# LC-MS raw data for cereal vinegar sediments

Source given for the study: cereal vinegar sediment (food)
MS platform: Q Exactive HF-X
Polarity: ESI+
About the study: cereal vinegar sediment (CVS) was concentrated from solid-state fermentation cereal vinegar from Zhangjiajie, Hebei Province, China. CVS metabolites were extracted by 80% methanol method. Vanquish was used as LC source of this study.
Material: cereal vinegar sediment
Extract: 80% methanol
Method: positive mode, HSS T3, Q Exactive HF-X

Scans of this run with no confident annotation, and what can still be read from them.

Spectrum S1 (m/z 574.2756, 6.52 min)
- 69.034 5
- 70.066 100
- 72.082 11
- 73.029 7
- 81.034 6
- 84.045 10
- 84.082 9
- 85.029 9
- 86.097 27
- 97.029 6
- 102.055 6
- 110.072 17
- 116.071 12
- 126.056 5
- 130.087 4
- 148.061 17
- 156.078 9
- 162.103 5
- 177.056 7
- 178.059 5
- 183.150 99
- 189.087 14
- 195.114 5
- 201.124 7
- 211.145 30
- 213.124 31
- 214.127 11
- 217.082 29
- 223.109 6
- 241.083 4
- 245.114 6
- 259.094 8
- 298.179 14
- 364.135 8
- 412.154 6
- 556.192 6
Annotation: Formula candidates: C29H40N3O9+ (93% of fragment height); C21H44N5O11S+ (100% of fragment height). By mass alone: 162.103 C9H12N3+, 148.061 C5H10NO4+, 126.056 C6H8NO2+, 116.071 C5H10NO2+, 110.072 C5H8N3+, 102.055 C4H8NO2+, 97.029 C5H5O2+, 86.097 C5H12N+, 85.029 C4H5O2+, 84.082 C5H10N+, 84.045 C4H6NO+, 81.034 C5H5O+, 73.029 C3H5O2+, 72.082 C4H10N+, 70.066 C4H8N+, 69.034 C4H5O+. Commonly read as 110.072 (histidine immonium), 86.097 (leucine or isoleucine immonium), 70.066 (proline immonium), though other structures fit.

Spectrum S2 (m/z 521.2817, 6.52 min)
- 70.066 100 (C4H8N+)
- 72.082 28 (C4H10N+)
- 73.029 12 (C3H5O2+)
- 81.034 15 (C5H5O+)
- 84.045 16 (C4H6NO+)
- 84.082 20 (C5H10N+)
- 85.029 13 (C4H5O2+)
- 86.097 61 (C5H12N+)
- 97.029 15 (C5H5O2+)
- 101.071 14 (C4H9N2O+)
- 102.055 14 (C4H8NO2+)
- 110.072 44 (C5H8N3+)
- 116.071 38 (C5H10NO2+)
- 120.081 11 (C8H10N+)
- 126.055 12 (C6H8NO2+)
- 129.102 10 (C6H13N2O+)
- 136.076 11 (C8H10NO+)
- 156.078 22 (C6H10N3O2+)
- 178.087 47 (C10H12NO2+)
- 183.150 25 (C10H19N2O+)
- 188.092 12 (C8H14NO4+)
- 189.124 12 (C8H17N2O3+)
- 211.144 19
- 221.129 26 (C12H17N2O2+)
- 248.150 20 (C11H22NO5+)
- 249.124 36 (C13H17N2O3+)
- 249.153 17 (C18H19N+•)
- 251.140 29 (C13H19N2O3+)
- 261.123 12
- 269.150 29 (C13H21N2O4+)
- 279.135 21 (C14H19N2O4+)
- 294.154 14
- 297.145 10 (C14H21N2O5+)
- 316.187 15 (C14H26N3O5+)
- 322.148 10
- 503.210 15
Annotation: Tentative composition C22H41N4O10+. Confidence 0.56.

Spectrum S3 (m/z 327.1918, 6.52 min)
- 70.066 27 (C4H8N+)
- 72.082 13 (C4H10N+)
- 81.034 6 (C5H5O+)
- 86.097 17 (C5H12N+)
- 88.076 11 (C4H10NO+)
- 97.029 7 (C5H5O2+)
- 109.053 13 (C6H7NO+•)
- 110.072 8
- 116.071 6 (C5H10NO2+)
- 137.060 24 (C8H9O2+)
- 138.064 19
- 147.092 7 (C9H11N2+)
- 165.103 15 (C9H13N2O+)
- 166.087 10 (C9H12NO2+)
- 168.078 9
- 177.103 7 (C10H13N2O+)
- 178.087 15 (C10H12NO2+)
- 179.091 18
- 180.066 8 (C9H10NO3+)
- 183.113 10 (C9H15N2O2+)
- 184.153 6
- 195.113 22 (C10H15N2O2+)
- 213.125 11 (C10H17N2O3+)
- 214.128 14
- 231.114 34 (C13H15N2O2+ (C3H12O3 lost))
- 243.113 16 (C14H15N2O2+ (C2H12O3 lost))
- 249.132 19
- 261.124 100 (C14H17N2O3+ (C2H10O2 lost))
- 262.129 6
- 267.142 14
- 273.124 16
- 279.135 79 (C14H19N2O4+ (C2H8O lost))
- 291.135 13
- 309.146 28
- 310.129 10
- 327.193 100 (precursor)
Annotation: Tentative composition C16H27N2O5+. Another ion of the same compound would help confirm this. Confidence 0.76.
